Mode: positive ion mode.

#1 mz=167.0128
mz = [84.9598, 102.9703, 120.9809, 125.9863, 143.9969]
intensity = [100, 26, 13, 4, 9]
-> Likely inorganic or metal-containing ion. (p = 0.80). tR 4.8 min.

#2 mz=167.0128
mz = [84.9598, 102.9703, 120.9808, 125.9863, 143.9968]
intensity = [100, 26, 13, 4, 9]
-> Likely inorganic or metal-containing ion. (p = 0.80). tR 5.0 min.

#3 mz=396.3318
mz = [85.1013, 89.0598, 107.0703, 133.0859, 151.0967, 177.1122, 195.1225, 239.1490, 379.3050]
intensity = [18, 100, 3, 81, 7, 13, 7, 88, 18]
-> [M+NH4]+ of C20H42O6; a weak lead is 2-[2-[2-[2-(2-decoxyethoxy)ethoxy]ethoxy]ethoxy]ethanol, CCCCCCCCCCOCCOCCOCCOCCOCCO or something close to it. Class: Organooxygen compounds. (p = 0.57). tR 4.9 min.
Peak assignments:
- 85.1013: C6H13+
- 89.0598: C4H9O2+
- 133.0859: C6H13O3+
- 151.0967: C6H15O4+
- 177.1122: C8H17O4+
- 195.1225: C8H19O5+
- 239.1490: C10H23O6+ (loss of C10H23N)
- 379.3050: C20H43O6+ (loss of NH3)
Possible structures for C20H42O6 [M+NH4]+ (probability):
- 2-[2-[2-[2-(2-decoxyethoxy)ethoxy]ethoxy]ethoxy]ethanol, CCCCCCCCCCOCCOCCOCCOCCOCCO (0.57)
- CCCCC(C)CCCCOCCOCCOCCOCCOCCO (0.06)
- CCCCCC(CCC)COCCOCCOCCOCCOCCO (0.04)
- other (0.33)

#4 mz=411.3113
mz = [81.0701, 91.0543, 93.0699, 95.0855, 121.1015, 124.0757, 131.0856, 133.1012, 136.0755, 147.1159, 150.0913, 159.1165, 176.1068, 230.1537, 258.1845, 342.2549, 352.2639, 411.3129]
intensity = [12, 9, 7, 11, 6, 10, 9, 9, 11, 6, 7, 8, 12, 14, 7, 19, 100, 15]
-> Ion formula probably C25H39N4O+. (p = 0.58). tR 4.9 min.
Peak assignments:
- 81.0701: C6H9+
- 91.0543: C7H7+
- 93.0699: C7H9+
- 95.0855: C7H11+
- 121.1015: C9H13+
- 124.0757: C7H10NO+
- 131.0856: C10H11+
- 133.1012: C10H13+
- 136.0755: C8H10NO+
- 147.1159: C11H15+
- 150.0913: C9H12NO+
- 159.1165: C12H15+
- 176.1068: C11H14NO+
- 230.1537: C15H20NO+ (loss of C10H19N3)
- 258.1845: C17H24NO+ (loss of C8H15N3)
- 342.2549: C21H32N3O+ (loss of C4H7N)
- 352.2639: C24H34NO+ (loss of CH5N3)
- 411.3129: precursor

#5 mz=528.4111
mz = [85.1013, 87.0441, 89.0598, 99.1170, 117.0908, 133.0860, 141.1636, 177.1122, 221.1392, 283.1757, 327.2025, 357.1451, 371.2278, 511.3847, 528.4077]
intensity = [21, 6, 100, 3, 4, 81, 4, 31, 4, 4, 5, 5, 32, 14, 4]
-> [M+NH4]+ of C26H54O9; a weak lead is CCCCCCCCCCOCCOCCOCCOCCOCCOCCOCCOCCO or something close to it. Class: Organooxygen compounds. (p = 0.68). tR 4.8 min.
Peak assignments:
- 85.1013: C6H13+
- 87.0441: C4H7O2+
- 89.0598: C4H9O2+
- 117.0908: C6H13O2+
- 133.0860: C6H13O3+
- 141.1636: C10H21+
- 177.1122: C8H17O4+
- 221.1392: C10H21O5+
- 283.1757: C12H27O7+
- 327.2025: C14H31O8+
- 371.2278: C16H35O9+ (loss of C10H23N)
- 511.3847: C26H55O9+ (loss of NH3)
- 528.4077: precursor
Possible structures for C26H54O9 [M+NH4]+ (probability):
- CCCCCCCCCCOCCOCCOCCOCCOCCOCCOCCOCCO (0.68)
- other (0.32)

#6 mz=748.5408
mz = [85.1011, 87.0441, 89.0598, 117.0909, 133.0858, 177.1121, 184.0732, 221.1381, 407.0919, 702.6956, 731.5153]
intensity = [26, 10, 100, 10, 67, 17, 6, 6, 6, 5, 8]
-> [M+NH4]+ of C36H74O14; a weak lead is CCCCCCCCCCOCCOCCOCCOCCOCCOCCOCCOCCOCCOCCOCCOCCOCCO or something close to it. Class: Organooxygen compounds. (p = 0.58). tR 4.9 min.
Peak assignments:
- 85.1011: C6H13+
- 87.0441: C4H7O2+
- 89.0598: C4H9O2+
- 117.0909: C6H13O2+
- 133.0858: C6H13O3+
- 177.1121: C8H17O4+
- 221.1381: C10H21O5+
- 731.5153: C36H75O14+ (loss of NH3)
Possible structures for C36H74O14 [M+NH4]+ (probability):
- CCCCCCCCCCOCCOCCOCCOCCOCCOCCOCCOCCOCCOCCOCCOCCOCCO (0.58)
- other (0.42)

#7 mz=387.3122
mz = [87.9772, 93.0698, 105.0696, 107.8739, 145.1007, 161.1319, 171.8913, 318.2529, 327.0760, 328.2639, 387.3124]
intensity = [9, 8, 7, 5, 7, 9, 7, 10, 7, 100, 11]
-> Formula candidates: C23H39N4O+ (score 0.73, explains 70%). Top candidate: [M+H]+ of C23H38N4O. Assuming C23H39N4O+: assigned ions: 328.2639 C22H34NO+, 318.2529 C19H32N3O+, 161.1319 C12H17+, 145.1007 C11H13+, 105.0696 C8H9+, 93.0698 C7H9+. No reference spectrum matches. tR 5.0 min.

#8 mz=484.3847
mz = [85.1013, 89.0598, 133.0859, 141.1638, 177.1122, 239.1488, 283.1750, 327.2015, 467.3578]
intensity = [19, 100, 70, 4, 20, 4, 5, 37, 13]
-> [M+NH4]+ of C24H50O8; a weak lead is CCCCCCCCCCOCCOCCOCCOCCOCCOCCOCCO or something close to it. Class: Organooxygen compounds. (p = 0.65). tR 4.9 min.
Peak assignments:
- 85.1013: C6H13+
- 89.0598: C4H9O2+
- 133.0859: C6H13O3+
- 141.1638: C10H21+
- 177.1122: C8H17O4+
- 283.1750: C12H27O7+
- 327.2015: C14H31O8+ (loss of C10H23N)
- 467.3578: C24H51O8+ (loss of NH3)
Possible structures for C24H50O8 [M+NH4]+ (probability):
- CCCCCCCCCCOCCOCCOCCOCCOCCOCCOCCO (0.65)
- other (0.35)

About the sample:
Sample origin: Tunicata
MS platform: Q Exactive
Preparation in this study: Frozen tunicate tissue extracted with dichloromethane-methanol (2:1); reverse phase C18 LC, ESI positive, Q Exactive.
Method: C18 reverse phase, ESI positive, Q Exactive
Extract: dichloromethane-methanol (2:1)
Strain: Didemnum sp 006 RSA SPN Brightorangecrust
Material: tunicate tissue
Title: IIN OSU South African Tunicate samples curated
